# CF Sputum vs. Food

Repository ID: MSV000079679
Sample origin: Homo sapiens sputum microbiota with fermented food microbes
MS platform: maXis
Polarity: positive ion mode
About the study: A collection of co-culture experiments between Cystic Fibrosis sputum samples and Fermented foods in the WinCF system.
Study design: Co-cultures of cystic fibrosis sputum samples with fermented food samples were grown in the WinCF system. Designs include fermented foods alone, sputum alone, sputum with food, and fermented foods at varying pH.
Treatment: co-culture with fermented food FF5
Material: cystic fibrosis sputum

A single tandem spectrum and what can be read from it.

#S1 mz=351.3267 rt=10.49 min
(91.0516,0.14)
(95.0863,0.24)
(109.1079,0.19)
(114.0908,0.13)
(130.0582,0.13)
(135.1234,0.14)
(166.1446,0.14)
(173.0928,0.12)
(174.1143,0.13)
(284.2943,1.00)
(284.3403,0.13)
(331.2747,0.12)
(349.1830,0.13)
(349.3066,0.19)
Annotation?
Fragments with one fitting formula: 95.0863 C7H11+. Formula: undetermined. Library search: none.
